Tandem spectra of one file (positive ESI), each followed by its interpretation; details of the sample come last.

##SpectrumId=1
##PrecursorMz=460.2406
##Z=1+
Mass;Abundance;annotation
70.065;61;C4H8N+
72.081;39;C4H10N+
84.044;82;C4H6NO+
84.081;35;C5H10N+
86.096;100;C5H12N+
101.071;33;C4H9N2O+
102.055;32;C4H8NO2+
129.066;22;C5H9N2O2+
129.102;20;C6H13N2O+
242.150;22;C11H20N3O3+
Call: Likely formula C19H33N5O8 ([M+H]+, ion C19H34N5O8+). Observed at 1.9 min.

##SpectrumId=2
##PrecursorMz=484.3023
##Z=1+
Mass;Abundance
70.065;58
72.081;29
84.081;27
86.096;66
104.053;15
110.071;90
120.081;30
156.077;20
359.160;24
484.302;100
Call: Tentative formulas, best first: C24H42N3O7+, score 0.50. The first would be C24H41N3O7 as [M+H]+. Under C24H42N3O7+: assigned ions: 156.077 C6H10N3O2+, 120.081 C8H10N+, 110.071 C5H8N3+, 86.096 C5H12N+, 84.081 C5H10N+, 72.081 C4H10N+, 70.065 C4H8N+. Observed at 2.4 min.

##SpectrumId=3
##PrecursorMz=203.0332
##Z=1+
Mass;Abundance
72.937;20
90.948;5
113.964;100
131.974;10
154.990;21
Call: Likely inorganic or metal-containing ion. Observed at 6.0 min.

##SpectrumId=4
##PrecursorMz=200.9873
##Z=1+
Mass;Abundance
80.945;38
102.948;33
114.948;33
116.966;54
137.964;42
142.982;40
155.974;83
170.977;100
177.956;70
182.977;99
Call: Likely inorganic or metal-containing ion. Observed at 7.3 min.

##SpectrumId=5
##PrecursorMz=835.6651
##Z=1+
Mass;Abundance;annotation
67.054;8;C5H7+
71.073;19;
86.096;100;C5H12N+
95.086;8;C7H11+
125.000;9;
146.982;63;C2H5NaO4P+
184.073;32;
652.612;32;
776.597;50;
835.672;25;precursor
Call: Likely formula C47H93N2O6P ([M+Na]+, ion C47H93N2NaO6P+). Likely class: Sphingolipids. Observed at 5.6 min.

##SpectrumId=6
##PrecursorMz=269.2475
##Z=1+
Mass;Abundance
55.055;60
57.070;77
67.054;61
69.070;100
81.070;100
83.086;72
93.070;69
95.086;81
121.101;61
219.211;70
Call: Low-mass fragments fit 95.086 C7H11+, 83.086 C6H11+, 81.070 C6H9+, 69.070 C5H9+, 67.054 C5H7+, 57.070 C4H9+, 55.055 C4H7+. Observed at 6.4 min.

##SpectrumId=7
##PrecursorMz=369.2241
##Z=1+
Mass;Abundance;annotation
95.083;17;
105.068;18;
107.083;16;
145.099;18;
157.099;21;
159.114;22;
197.132;16;C15H17+
211.148;17;C16H19+
335.237;15;
353.247;100;
Call: Tentative composition C18H34NaO6+. A better scan would help confirm this. Observed at 2.6 min.
Candidates for C18H34O6 [M+Na]+, with the chance of each: Sorbitan monolaurate, CCCCCCCCCCCC(=O)OCC(O)C1OCC(O)C1O 0.11; something else 0.89

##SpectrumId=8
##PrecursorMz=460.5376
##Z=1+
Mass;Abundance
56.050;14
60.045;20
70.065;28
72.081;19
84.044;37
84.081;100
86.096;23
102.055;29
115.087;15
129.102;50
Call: Low-mass fragments fit 129.102 C6H13N2O+, 115.087 C5H11N2O+, 102.055 C4H8NO2+, 86.096 C5H12N+, 84.081 C5H10N+, 84.044 C4H6NO+, 72.081 C4H10N+, 70.065 C4H8N+, 60.045 C2H6NO+, 56.050 C3H6N+. Often a marker: 86.096 (leucine or isoleucine immonium), 84.081 (lysine or pipecolate immonium), 84.044 (glutamate or glutamine fragment); isomers are possible. Observed at 6.2 min.

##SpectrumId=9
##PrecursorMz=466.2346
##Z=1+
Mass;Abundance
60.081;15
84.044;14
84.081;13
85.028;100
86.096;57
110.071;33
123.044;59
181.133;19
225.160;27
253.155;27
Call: Low-mass fragments fit 123.044 C7H7O2+, 110.071 C5H8N3+, 86.096 C5H12N+, 85.028 C4H5O2+, 84.081 C5H10N+, 84.044 C4H6NO+, 60.081 C3H10N+. Often a marker: 110.071 (histidine immonium), 86.096 (leucine or isoleucine immonium), 85.028 (the acylcarnitine marker); isomers are possible. Observed at 2.6 min.

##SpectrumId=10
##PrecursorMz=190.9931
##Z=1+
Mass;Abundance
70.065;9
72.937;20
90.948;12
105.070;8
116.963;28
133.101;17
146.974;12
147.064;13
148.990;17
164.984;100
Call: Likely inorganic or metal-containing ion. A better scan would help confirm this. Observed at 1.2 min.

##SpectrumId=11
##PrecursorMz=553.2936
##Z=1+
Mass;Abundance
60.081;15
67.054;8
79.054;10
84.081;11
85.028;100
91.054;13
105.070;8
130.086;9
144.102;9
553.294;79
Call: Low-mass fragments fit 144.102 C7H14NO2+, 130.086 C6H12NO2+, 105.070 C8H9+, 91.054 C7H7+, 85.028 C4H5O2+, 84.081 C5H10N+, 79.054 C6H7+, 67.054 C5H7+, 60.081 C3H10N+. Often a marker: 85.028 (the acylcarnitine marker); isomers are possible. Tentative formulas, best first: C28H45N2O7S+, score 0.47. Observed at 2.6 min.

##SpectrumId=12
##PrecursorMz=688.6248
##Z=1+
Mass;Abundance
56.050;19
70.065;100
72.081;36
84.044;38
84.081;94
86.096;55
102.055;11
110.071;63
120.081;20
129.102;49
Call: Low-mass fragments fit 129.102 C6H13N2O+, 120.081 C8H10N+, 110.071 C5H8N3+, 102.055 C4H8NO2+, 86.096 C5H12N+, 84.081 C5H10N+, 84.044 C4H6NO+, 72.081 C4H10N+, 70.065 C4H8N+, 56.050 C3H6N+. Often a marker: 120.081 (phenylalanine immonium), 110.071 (histidine immonium), 86.096 (leucine or isoleucine immonium); isomers are possible. Observed at 6.2 min.

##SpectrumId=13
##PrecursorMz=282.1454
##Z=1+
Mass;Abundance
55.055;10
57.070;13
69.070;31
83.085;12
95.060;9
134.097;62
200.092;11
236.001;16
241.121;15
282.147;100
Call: Low-mass fragments fit 134.097 C9H12N+, 95.060 C5H7N2+, 83.085 C6H11+, 69.070 C5H9+, 57.070 C4H9+, 55.055 C4H7+. Observed at 5.2 min.

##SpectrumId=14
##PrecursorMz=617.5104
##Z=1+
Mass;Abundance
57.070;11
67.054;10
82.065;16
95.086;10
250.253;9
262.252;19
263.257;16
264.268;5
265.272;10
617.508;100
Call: Composition C37H70NaO5+; not identified further. This ion alone may not settle the call. Observed at 4.8 min.

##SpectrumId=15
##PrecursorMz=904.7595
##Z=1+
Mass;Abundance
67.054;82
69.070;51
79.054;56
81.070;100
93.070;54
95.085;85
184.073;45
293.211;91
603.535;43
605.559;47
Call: Low-mass fragments fit 95.085 C7H11+, 93.070 C7H9+, 81.070 C6H9+, 79.054 C6H7+, 69.070 C5H9+, 67.054 C5H7+. Observed at 4.9 min.

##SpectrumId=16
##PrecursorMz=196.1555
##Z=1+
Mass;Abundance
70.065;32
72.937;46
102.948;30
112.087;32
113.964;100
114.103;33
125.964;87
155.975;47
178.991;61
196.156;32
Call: Tentative composition C9H18N5+. A better scan would help confirm this. Much of the strong signal is not assigned to this ion. Observed at 3.8 min.

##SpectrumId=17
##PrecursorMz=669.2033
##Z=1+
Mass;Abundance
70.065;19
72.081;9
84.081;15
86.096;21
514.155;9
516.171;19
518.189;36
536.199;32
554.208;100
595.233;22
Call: Low-mass fragments fit 86.096 C5H12N+, 84.081 C5H10N+, 72.081 C4H10N+, 70.065 C4H8N+. Often a marker: 86.096 (leucine or isoleucine immonium), 70.065 (proline immonium); isomers are possible. Observed at 5.8 min.

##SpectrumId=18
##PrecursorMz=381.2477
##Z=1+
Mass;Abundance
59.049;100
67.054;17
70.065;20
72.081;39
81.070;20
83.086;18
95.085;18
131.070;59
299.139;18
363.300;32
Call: Low-mass fragments fit 131.070 C6H11O3+, 95.085 C7H11+, 83.086 C6H11+, 81.070 C6H9+, 72.081 C4H10N+, 70.065 C4H8N+, 67.054 C5H7+, 59.049 C3H7O+. Often a marker: 70.065 (proline immonium); isomers are possible. Observed at 2.6 min.

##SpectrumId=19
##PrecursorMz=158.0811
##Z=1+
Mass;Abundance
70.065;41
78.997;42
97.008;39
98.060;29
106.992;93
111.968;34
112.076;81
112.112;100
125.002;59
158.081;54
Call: Composition C7H12NO3+; not identified further. Observed at 6.7 min.

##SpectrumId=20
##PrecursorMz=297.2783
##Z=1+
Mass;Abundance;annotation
55.055;64;C4H7+
57.070;68;C4H9+
69.070;100;C5H9+
81.070;76;C6H9+
83.085;64;C6H11+
95.085;90;C7H11+
97.101;60;C7H13+
121.101;55;C9H13+
247.242;55;C18H31+ (CH6O2 lost)
265.252;55;C18H33O+ (CH4O lost)
Call: Tentatively the lipid FA 18:1 methyl ester (C19H36O2, [M+H]+). Observed at 5.4 min.

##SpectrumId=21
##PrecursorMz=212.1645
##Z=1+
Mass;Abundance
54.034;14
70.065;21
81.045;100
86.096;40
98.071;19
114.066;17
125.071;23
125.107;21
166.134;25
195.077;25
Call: Tentative composition C12H22NO2+. Observed at 4.2 min.

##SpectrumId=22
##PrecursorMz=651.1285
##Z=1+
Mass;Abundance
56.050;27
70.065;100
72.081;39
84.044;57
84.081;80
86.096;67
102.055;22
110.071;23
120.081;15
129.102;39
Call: Low-mass fragments fit 129.102 C6H13N2O+, 120.081 C8H10N+, 110.071 C5H8N3+, 102.055 C4H8NO2+, 86.096 C5H12N+, 84.081 C5H10N+, 84.044 C4H6NO+, 72.081 C4H10N+, 70.065 C4H8N+, 56.050 C3H6N+. Often a marker: 120.081 (phenylalanine immonium), 110.071 (histidine immonium), 86.096 (leucine or isoleucine immonium); isomers are possible. Observed at 6.0 min.

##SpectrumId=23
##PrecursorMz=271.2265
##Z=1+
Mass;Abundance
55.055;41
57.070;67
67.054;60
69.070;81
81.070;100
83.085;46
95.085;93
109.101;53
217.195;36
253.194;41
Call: Mass differences fit 3 H2O to 217.195. Low-mass fragments fit 109.101 C8H13+, 95.085 C7H11+, 83.085 C6H11+, 81.070 C6H9+, 69.070 C5H9+, 67.054 C5H7+, 57.070 C4H9+, 55.055 C4H7+. Observed at 5.9 min.

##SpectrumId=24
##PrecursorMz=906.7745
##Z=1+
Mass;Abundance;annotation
67.054;75;C5H7+
69.070;44;C5H9+
79.054;47;C6H7+
81.070;100;C6H9+
83.086;40;C6H11+
93.070;47;C7H9+
95.086;88;C7H11+
577.519;56;C37H69O4+
589.481;33;C37H65O5+
906.763;33;
Call: Tentative composition C55H104NO8+. Observed at 5.4 min.

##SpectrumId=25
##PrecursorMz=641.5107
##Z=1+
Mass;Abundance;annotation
57.034;9;C3H5O+
57.070;29;C4H9+
60.045;7;
67.054;5;C5H7+
71.086;19;C5H11+
81.070;5;C6H9+
85.101;12;C6H13+
95.085;4;C7H11+
623.616;5;
641.510;100;precursor
Call: Tentative composition C39H70NaO5+. Observed at 4.6 min.

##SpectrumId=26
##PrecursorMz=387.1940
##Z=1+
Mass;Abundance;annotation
81.070;18;C6H9+
179.048;24;
208.170;100;C13H22NO+
248.165;18;C15H22NO2+
266.157;41;C15H24NOS+
294.152;96;C16H24NO2S+ (C2H7NO3 lost)
351.231;16;
369.178;15;
369.242;22;
387.188;32;
Call: Tentative composition C18H31N2O5S+. Observed at 2.6 min.

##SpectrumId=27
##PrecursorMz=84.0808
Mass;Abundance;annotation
55.055;2;C4H7+ (CH3N lost)
56.050;40;C3H6N+ (C2H4 lost)
67.054;2;C5H7+ (NH3 lost)
84.081;100;precursor
Call: Composition C5H10N+; not identified further. A better scan would help confirm this. Observed at 7.4 min.

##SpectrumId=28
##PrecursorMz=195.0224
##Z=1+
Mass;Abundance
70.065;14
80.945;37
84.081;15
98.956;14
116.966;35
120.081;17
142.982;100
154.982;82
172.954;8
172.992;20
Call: No annotation. Observed at 1.4 min.

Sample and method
Species: Mus musculus
Acquired on: Q Exactive
Study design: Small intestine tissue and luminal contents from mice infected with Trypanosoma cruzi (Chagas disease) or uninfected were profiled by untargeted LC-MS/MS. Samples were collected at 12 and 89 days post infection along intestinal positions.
Run details: distance from anus: 10 cm; treatment: Trypanosoma cruzi infection; material: small intestine tissue; time: 89 days post infection; method: C8 reverse phase, positive mode, Q Exactive ddMS2; health: Chagas disease; setting: ileum
Study: Mice GIMap Small-Intestine Positive
